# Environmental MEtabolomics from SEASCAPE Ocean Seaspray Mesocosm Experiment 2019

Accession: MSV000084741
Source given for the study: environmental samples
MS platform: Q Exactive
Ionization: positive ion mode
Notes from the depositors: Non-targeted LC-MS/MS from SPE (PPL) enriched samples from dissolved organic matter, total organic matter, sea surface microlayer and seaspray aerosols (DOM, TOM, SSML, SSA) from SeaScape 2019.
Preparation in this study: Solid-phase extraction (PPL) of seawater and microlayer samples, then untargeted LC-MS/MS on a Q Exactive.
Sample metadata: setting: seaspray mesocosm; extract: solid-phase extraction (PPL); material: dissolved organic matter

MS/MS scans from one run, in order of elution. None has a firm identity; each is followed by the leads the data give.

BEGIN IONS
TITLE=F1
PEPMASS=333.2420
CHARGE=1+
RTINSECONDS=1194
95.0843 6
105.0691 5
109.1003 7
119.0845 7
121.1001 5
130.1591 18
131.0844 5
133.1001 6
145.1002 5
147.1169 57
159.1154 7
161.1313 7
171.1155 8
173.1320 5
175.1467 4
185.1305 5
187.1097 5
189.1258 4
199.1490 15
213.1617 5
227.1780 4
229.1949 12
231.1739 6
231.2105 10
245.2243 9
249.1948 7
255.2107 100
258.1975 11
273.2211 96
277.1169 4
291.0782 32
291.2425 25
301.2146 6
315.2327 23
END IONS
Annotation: Ion C21H33O3+, likely [M+H]+ of C21H32O3; structure open. Likely class: Prenol lipids.
Peak assignments: 105.0691 C8H9+; 109.1003 C8H13+; 119.0845 C9H11+; 121.1001 C9H13+; 131.0844 C10H11+; 133.1001 C10H13+; 145.1002 C11H13+; 147.1169 C11H15+; 161.1313 C12H17+; 173.1320 C13H17+; 229.1949 C17H25+; 231.1739 C16H23O+; 231.2105 C17H27+; 255.2107 C19H27+ (loss of C2H6O3); 258.1975 C18H26O+•; 273.2211 C19H29O+ (loss of C2H4O2)

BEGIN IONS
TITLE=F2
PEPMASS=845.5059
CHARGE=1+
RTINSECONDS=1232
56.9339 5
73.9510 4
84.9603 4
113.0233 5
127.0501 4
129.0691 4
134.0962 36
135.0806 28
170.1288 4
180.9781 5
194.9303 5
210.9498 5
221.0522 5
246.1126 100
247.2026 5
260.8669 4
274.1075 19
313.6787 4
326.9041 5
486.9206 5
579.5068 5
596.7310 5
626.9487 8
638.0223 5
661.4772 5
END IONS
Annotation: Small ions: 135.0806 C9H11O+, 134.0962 C9H12N+. Formula: undetermined. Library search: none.

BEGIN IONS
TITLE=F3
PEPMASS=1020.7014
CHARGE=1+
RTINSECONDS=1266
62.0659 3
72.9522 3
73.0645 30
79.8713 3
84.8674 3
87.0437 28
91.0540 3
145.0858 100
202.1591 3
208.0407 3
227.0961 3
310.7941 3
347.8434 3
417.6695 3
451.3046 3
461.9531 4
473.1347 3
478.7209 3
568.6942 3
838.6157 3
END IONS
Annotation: Small ions: 145.0858 C7H13O3+, 87.0437 C4H7O2+, 73.0645 C4H9O+. Formula: undetermined. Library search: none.

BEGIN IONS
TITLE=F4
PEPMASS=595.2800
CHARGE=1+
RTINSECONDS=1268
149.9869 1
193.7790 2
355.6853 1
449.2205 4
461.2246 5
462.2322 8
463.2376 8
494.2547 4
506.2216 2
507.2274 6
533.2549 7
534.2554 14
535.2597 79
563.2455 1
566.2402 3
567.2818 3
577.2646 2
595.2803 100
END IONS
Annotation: Mass differences fit C2H4O2 to 535.2597, C5H8O4 to 463.2376. Formula: undetermined. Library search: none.

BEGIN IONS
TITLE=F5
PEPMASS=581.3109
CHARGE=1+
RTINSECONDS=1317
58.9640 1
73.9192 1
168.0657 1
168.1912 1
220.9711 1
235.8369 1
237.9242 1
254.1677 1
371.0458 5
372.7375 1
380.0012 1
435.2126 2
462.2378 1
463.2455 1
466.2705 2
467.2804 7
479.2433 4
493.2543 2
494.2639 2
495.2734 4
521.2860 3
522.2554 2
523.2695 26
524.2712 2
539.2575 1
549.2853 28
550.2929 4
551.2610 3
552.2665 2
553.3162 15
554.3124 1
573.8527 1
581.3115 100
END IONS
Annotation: Mass differences fit CO to 553.3162, CH4O to 549.2853. Formula: undetermined. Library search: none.

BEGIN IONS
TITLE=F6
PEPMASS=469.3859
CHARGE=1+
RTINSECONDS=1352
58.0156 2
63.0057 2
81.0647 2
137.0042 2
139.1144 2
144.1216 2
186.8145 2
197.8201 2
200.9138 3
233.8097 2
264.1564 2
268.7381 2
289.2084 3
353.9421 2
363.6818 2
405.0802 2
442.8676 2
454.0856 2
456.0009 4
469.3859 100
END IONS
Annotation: Ion formula C26H54NaO5+; adduct and structure open. Another ion of the same compound would help confirm this.

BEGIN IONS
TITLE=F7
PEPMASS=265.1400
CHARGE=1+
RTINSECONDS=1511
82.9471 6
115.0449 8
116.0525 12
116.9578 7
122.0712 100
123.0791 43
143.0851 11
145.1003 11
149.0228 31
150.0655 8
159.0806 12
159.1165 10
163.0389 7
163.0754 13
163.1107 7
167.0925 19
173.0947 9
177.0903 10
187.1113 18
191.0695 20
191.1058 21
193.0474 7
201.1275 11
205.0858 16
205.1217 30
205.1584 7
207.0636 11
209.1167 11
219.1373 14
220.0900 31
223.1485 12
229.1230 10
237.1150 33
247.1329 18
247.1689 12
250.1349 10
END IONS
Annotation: Small ions: 167.0925 C7H11N4O+, 150.0655 C7H8N3O+, 122.0712 C6H8N3+. Formula: undetermined. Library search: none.

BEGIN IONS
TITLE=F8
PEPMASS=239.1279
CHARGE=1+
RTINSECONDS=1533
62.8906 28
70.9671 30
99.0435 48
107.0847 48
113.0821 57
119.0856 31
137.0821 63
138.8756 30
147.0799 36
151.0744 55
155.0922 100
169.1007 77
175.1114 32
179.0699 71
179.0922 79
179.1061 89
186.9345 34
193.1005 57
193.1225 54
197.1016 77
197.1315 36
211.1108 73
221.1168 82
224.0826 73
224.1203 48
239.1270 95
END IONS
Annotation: Tentative composition C13H19O4+.
